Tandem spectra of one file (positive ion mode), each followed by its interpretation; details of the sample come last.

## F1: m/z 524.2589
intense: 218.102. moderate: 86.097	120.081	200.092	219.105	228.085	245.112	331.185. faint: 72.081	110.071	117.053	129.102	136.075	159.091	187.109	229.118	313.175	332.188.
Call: Fragments with one fitting formula: 120.081 C8H10N+, 86.097 C5H12N+. It comes off at 3.8 min.

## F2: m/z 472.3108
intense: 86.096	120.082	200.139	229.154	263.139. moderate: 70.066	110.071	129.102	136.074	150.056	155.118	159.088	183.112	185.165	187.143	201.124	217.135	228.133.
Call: C22H42N5O6+; most likely C22H41N5O6 as [M+H]+. No structure assigned. It comes off at 3.8 min.
Assigned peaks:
70.066 C4H8N+
86.096 C5H12N+
110.071 C5H8N3+
120.082 C8H10N+
129.102 C6H13N2O+
150.056 C8H8NO2+
155.118 C8H15N2O+
159.088 C5H11N4O2+
185.165 C10H21N2O+
200.139 C9H18N3O2+
201.124 C9H17N2O3+
217.135 C13H17N2O+
228.133 C10H18N3O3+
229.154 C11H21N2O3+

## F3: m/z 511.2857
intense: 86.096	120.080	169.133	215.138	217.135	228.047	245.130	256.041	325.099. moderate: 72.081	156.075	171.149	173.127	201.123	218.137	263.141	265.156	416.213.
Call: Ion formula probably C26H40N4NaO5+. This ion alone may not settle the call. It comes off at 3.9 min.
Assigned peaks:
72.081 C4H10N+
86.096 C5H12N+
156.075 C4H11N3NaO2+
171.149 C9H19N2O+
217.135 C13H17N2O+
416.213 C20H31N3NaO5+ (loss of C6H9N)

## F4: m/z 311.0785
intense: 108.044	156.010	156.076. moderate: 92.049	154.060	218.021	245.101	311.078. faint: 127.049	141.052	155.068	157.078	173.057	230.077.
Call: Ion formula C12H15N4O4S+; adduct and structure open. A better scan would help confirm this. It comes off at 4.0 min.

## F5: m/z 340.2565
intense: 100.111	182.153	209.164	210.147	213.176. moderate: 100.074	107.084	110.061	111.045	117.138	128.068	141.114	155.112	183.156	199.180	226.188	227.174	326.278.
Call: Ion formula probably C18H34N3O3+. It comes off at 4.0 min.
Chance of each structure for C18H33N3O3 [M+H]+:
O=C1CCCCCNC(=O)CCCCC(=O)NCCCCCCN1 (in silico), p=0.23
other, p=0.77
Assigned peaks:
100.111 C6H14N+
110.061 C6H8NO+
111.045 C6H7O2+
117.138 C6H17N2+
182.153 C11H20NO+
199.180 C11H23N2O+
209.164 C12H21N2O+
227.174 C12H23N2O2+

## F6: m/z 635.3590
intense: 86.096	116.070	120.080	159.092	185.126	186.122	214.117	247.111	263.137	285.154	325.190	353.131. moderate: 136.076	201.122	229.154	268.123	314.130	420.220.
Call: Fragments with one fitting formula: 116.070 C5H10NO2+, 86.096 C5H12N+. It comes off at 4.1 min.

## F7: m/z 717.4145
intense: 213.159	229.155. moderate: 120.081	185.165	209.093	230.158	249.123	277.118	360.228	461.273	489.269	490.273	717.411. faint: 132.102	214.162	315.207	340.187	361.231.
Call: C36H57N6O9+; most likely C36H56N6O9 as [M+H]+. No structure assigned. A better scan would help confirm this. It comes off at 4.1 min.
Assigned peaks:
120.081 C8H10N+
132.102 C6H14NO2+
185.165 C10H21N2O+
209.093 C10H13N2O3+
213.159 C11H21N2O2+
229.155 C11H21N2O3+
249.123 C13H17N2O3+
315.207 C19H27N2O2+
340.187 C16H26N3O5+

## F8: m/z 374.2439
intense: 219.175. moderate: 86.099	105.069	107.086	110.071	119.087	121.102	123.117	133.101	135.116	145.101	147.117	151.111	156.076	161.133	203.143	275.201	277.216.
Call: Candidate ion formulas, none certain: C21H32N3O3+ (score 0.21, explains 95%). Fragments with one fitting formula: 147.117 C11H15+, 121.102 C9H13+, 119.087 C9H11+, 107.086 C8H11+. It comes off at 4.2 min.

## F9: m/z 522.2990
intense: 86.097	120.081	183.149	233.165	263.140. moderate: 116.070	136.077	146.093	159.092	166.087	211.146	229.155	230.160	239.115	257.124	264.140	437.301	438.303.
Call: Fragments with one fitting formula: 120.081 C8H10N+, 116.070 C5H10NO2+, 86.097 C5H12N+. It comes off at 4.2 min.

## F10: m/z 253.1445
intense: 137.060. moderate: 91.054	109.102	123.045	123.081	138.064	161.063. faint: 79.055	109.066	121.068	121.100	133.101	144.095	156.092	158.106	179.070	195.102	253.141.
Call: Ion formula probably C14H21O4+. It comes off at 4.5 min.
Assigned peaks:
79.055 C6H7+
91.054 C7H7+
109.066 C7H9O+
109.102 C8H13+
123.045 C7H7O2+
123.081 C8H11O+
133.101 C10H13+
137.060 C8H9O2+
179.070 C10H11O3+ (loss of C4H10O)
195.102 C11H15O3+ (loss of C3H6O)
253.141 C14H21O4+ (precursor)

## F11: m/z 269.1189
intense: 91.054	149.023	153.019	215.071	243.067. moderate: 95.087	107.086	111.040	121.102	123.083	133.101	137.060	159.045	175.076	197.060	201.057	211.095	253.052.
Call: Ion formula probably C17H17O3+. A better scan would help confirm this. It comes off at 4.5 min.
Chance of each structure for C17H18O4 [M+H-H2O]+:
Diphenolic acid, CC(CCC(=O)O)(c1ccc(O)cc1)c1ccc(O)cc1, p=0.30
other, p=0.70
Assigned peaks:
91.054 C7H7+
107.086 C8H11+
121.102 C9H13+
133.101 C10H13+
137.060 C8H9O2+
149.023 C8H5O3+
159.045 C10H7O2+
175.076 C11H11O2+ (loss of C6H6O)
197.060 C13H9O2+ (loss of C4H8O)
215.071 C13H11O3+ (loss of C4H6)

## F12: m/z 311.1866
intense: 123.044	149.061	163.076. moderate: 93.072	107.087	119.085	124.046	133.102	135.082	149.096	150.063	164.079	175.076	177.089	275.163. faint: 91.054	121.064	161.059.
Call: C17H27O5+; most likely C17H26O5 as [M+H]+. No structure assigned. It comes off at 4.7 min.
Assigned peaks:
91.054 C7H7+
93.072 C7H9+
107.087 C8H11+
119.085 C9H11+
121.064 C8H9O+
123.044 C7H7O2+
133.102 C10H13+
135.082 C9H11O+
149.061 C9H9O2+
149.096 C10H13O+
161.059 C10H9O2+
163.076 C10H11O2+
275.163 C17H23O3+ (loss of 2 H2O)

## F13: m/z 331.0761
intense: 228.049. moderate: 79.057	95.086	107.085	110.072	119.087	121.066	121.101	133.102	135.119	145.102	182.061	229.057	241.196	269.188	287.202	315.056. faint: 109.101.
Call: Candidate ion formulas, none certain: C16H15N2O4S+ (score 0.15, explains 80%); C12H15N2O9+ (score 0.09, explains 73%). Fragments with one fitting formula: 145.102 C11H13+, 133.102 C10H13+, 121.101 C9H13+, 95.086 C7H11+. It comes off at 4.7 min.

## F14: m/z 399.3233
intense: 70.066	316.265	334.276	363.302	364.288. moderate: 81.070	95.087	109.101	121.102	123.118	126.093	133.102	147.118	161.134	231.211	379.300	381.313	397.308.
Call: C22H43N2O4+; most likely C22H42N2O4 as [M+H]+. No structure assigned. A better scan would help confirm this. It comes off at 4.9 min.
Assigned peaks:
70.066 C4H8N+
81.070 C6H9+
95.087 C7H11+
109.101 C8H13+
121.102 C9H13+
123.118 C9H15+
126.093 C7H12NO+
133.102 C10H13+
147.118 C11H15+
161.134 C12H17+
316.265 C21H34NO+ (loss of CH9NO3)
334.276 C21H36NO2+ (loss of CH7NO2)
363.302 C22H39N2O2+ (loss of 2 H2O)
364.288 C22H38NO3+ (loss of H2O + NH3)
381.313 C22H41N2O3+ (loss of H2O)

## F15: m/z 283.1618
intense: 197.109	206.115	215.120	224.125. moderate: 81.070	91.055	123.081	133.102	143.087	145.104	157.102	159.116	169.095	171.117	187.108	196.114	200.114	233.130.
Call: Fragments with one fitting formula: 81.070 C6H9+. It comes off at 5.0 min.

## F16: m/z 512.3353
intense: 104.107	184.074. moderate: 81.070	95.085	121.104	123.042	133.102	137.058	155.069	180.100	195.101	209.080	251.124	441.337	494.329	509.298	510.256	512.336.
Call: Ion formula probably C24H51NO8P+. It comes off at 5.5 min.
Assigned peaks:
81.070 C6H9+
95.085 C7H11+
104.107 C5H14NO+
133.102 C10H13+
184.074 C5H15NO4P+
195.101 C11H15O3+
209.080 C11H13O4+
441.337 C22H50O6P+ (loss of C2HNO2)
494.329 C24H49NO7P+ (loss of H2O)
512.336 C24H51NO8P+ (precursor)

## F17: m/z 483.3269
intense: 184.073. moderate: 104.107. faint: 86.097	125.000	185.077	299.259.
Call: Fragments with one fitting formula: 104.107 C5H14NO+, 86.097 C5H12N+. It comes off at 6.3 min.

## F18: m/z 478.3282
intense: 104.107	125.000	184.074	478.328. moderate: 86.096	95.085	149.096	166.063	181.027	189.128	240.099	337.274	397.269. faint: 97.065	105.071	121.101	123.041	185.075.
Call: A weak lead: LPC O-16:2, C24H48NO6P, [M+H]+. It comes off at 6.4 min.
Assigned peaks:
86.096 C5H12N+
95.085 C7H11+
97.065 C6H9O+
104.107 C5H14NO+
105.071 C8H9+
121.101 C9H13+
125.000 C2H6O4P+
149.096 C10H13O+
166.063 C5H13NO3P+
181.027 C5H10O5P+
184.074 C5H15NO4P+
189.128 C13H17O+
240.099 C8H19NO5P+
337.274 C21H37O3+
397.269 C19H42O6P+ (loss of C5H7N)
478.328 C24H49NO6P+ (precursor)

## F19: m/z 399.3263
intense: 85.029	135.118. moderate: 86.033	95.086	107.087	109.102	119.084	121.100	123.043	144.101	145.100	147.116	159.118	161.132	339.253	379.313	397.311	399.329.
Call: Ion formula probably C27H43O2+. It comes off at 6.4 min.
Chance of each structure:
Calcitriol, C=C1C(=CC=C2CCCC3(C)C2CCC3C(C)CCCC(C)(C)O)CC(O)CC1O as [M+H-H2O]+, p=0.12
Secalciferol, C=C1CCC(O)CC1=CC=C1CCCC2(C)C1CCC2C(C)CCC(O)C(C)(C)O as [M+H-H2O]+, p=0.10
CC(C)C(=O)C=CC(C)C1CCC2C3CC=C4CCC(O)CC4(C)C3CCC12C as [M+H]+, p=0.06
other, p=0.72
Assigned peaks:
85.029 C4H5O2+
95.086 C7H11+
107.087 C8H11+
109.102 C8H13+
119.084 C9H11+
121.100 C9H13+
123.043 C7H7O2+
135.118 C10H15+
145.100 C11H13+
147.116 C11H15+
159.118 C12H15+
161.132 C12H17+
399.329 C27H43O2+ (precursor)

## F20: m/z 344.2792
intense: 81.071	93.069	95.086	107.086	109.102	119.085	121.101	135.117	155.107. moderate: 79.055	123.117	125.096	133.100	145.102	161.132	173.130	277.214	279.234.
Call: C19H38NO4+; most likely C19H34O4 as [M+NH4]+. No structure assigned. It comes off at 6.5 min.
Assigned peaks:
79.055 C6H7+
81.071 C6H9+
93.069 C7H9+
95.086 C7H11+
107.086 C8H11+
109.102 C8H13+
119.085 C9H11+
121.101 C9H13+
123.117 C9H15+
125.096 C8H13O+
133.100 C10H13+
135.117 C10H15+
145.102 C11H13+
155.107 C9H15O2+
161.132 C12H17+
277.214 C18H29O2+ (loss of CH9NO2)
279.234 C18H31O2+ (loss of CH7NO2)

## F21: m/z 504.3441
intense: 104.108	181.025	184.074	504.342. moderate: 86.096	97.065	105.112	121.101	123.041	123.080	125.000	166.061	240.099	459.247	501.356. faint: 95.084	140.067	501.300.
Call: A weak lead: LPC O-18:3, C26H50NO6P, [M+H]+. It comes off at 6.6 min.
Assigned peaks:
86.096 C5H12N+
97.065 C6H9O+
104.108 C5H14NO+
121.101 C9H13+
123.080 C8H11O+
125.000 C2H6O4P+
181.025 C5H10O5P+
184.074 C5H15NO4P+
240.099 C8H19NO5P+
504.342 C26H51NO6P+ (precursor)

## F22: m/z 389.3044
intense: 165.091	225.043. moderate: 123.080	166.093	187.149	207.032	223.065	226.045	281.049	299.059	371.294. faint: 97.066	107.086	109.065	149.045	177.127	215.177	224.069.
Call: Precursor loses H2O to 371.294. It comes off at 7.0 min.

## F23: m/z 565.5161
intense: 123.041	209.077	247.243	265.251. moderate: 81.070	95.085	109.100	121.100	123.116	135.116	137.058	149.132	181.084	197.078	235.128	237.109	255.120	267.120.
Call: Ion formula C36H69O4+; adduct and structure open. A better scan would help confirm this. It comes off at 8.5 min.

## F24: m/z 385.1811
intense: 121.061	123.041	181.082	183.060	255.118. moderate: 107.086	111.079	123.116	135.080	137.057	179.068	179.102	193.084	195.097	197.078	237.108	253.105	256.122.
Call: Ion formula probably C17H30NaO8+. It comes off at 9.0 min.
Assigned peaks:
107.086 C8H11+
123.041 C5H8NaO2+
137.057 C6H10NaO2+
179.068 C8H12NaO3+
193.084 C9H14NaO3+
197.078 C8H14NaO4+
237.108 C11H18NaO4+
253.105 C11H18NaO5+

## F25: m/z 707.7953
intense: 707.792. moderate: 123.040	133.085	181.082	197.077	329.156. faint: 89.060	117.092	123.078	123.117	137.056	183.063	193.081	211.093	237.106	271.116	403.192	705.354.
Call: Fragments with one fitting formula: 123.117 C9H15+, 89.060 C4H9O2+. It comes off at 9.5 min.

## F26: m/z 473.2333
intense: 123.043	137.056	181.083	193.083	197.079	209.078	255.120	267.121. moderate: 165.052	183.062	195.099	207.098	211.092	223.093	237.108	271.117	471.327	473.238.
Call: Ion formula probably C21H38NaO10+. This ion alone may not settle the call. It comes off at 11.7 min.
Assigned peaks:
137.056 C6H10NaO2+
165.052 C7H10NaO3+
181.083 C8H14NaO3+
183.062 C7H12NaO4+
193.083 C9H14NaO3+
195.099 C9H16NaO3+
197.079 C8H14NaO4+
207.098 C10H16NaO3+
209.078 C9H14NaO4+
223.093 C10H16NaO4+
255.120 C11H20NaO5+
267.121 C12H20NaO5+
473.238 C21H38NaO10+ (precursor)

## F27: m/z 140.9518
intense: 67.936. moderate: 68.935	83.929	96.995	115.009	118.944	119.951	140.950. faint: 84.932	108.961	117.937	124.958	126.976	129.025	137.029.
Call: Reads as inorganic or metal-containing ion. It comes off at 12.4 min.

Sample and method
Organism or sample type: Mus musculus
Acquired on: maXis
Preparation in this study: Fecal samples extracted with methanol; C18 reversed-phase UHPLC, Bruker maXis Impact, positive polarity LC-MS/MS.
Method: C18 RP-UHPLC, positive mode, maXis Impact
Material: feces
Extract: methanol
Dataset: SEED Mouse Fecal
